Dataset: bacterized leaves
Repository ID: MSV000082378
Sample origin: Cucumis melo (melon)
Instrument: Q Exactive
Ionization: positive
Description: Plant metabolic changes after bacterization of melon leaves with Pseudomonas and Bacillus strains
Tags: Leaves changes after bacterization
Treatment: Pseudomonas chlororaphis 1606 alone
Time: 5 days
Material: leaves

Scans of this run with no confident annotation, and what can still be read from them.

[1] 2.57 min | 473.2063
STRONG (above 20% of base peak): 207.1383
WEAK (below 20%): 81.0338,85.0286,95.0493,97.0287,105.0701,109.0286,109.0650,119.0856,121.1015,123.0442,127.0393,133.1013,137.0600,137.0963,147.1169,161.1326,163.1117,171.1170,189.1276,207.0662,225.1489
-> Fragments with one fitting formula: 171.1170 C13H15+, 161.1326 C12H17+, 147.1169 C11H15+, 133.1013 C10H13+, 123.0442 C7H7O2+.

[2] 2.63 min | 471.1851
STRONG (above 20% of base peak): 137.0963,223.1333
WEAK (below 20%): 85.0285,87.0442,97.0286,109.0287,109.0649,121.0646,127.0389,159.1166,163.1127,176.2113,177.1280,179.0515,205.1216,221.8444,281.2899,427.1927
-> Ion formula probably C22H31O11+.
Assigned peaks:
- m/z 85.0285 C4H5O2+
- m/z 87.0442 C4H7O2+
- m/z 97.0286 C5H5O2+
- m/z 109.0649 C7H9O+
- m/z 121.0646 C8H9O+
- m/z 127.0389 C6H7O3+
- m/z 137.0963 C9H13O+
- m/z 177.1280 C12H17O+
- m/z 205.1216 C13H17O2+
- m/z 223.1333 C13H19O3+

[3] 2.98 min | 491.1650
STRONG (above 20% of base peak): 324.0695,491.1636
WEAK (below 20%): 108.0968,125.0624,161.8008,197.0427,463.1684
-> Ion formula probably C27H27N2O5S+.
Assigned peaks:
- m/z 197.0427 C13H9S+
- m/z 324.0695 C18H14NO3S+
- m/z 463.1684 C26H27N2O4S+
- m/z 491.1636 precursor

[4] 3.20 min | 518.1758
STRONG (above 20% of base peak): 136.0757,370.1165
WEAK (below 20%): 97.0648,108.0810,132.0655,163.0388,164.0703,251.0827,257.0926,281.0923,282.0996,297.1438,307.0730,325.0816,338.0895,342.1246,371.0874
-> Fragments with one fitting formula: 136.0757 C8H10NO+, 132.0655 C5H10NO3+, 108.0810 C7H10N+, 97.0648 C6H9O+. Often a marker: 136.0757 (tyrosine immonium); isomers are possible.

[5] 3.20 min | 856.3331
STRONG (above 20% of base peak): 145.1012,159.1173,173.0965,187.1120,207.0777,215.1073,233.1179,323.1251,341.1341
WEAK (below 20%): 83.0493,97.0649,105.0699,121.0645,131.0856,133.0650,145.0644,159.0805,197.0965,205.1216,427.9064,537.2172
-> Fragments with one fitting formula: 159.1173 C12H15+, 145.1012 C11H13+, 131.0856 C10H11+, 105.0699 C8H9+, 97.0649 C6H9O+, 83.0493 C5H7O+.

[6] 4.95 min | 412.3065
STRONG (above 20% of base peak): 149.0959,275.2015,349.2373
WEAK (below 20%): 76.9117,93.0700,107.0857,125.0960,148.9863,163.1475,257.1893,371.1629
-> Likely formula C23H38O5 ([M+NH4]+, ion C23H42NO5+).
Assigned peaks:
- m/z 93.0700 C7H9+
- m/z 107.0857 C8H11+
- m/z 125.0960 C8H13O+
- m/z 149.0959 C10H13O+
- m/z 163.1475 C12H19+
- m/z 349.2373 C21H33O4+

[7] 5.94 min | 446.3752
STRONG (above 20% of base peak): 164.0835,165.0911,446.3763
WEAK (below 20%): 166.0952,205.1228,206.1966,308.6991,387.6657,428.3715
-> Candidate ion formulas, none certain: C27H48N3O2+, score 0.48.

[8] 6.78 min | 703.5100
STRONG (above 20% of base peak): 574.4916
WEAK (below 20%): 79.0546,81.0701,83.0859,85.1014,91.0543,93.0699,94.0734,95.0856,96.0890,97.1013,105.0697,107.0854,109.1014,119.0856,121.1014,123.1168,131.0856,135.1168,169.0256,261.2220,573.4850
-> Ion formula probably C38H73NO8P+. What was isolated is the M+1 isotope of that ion.
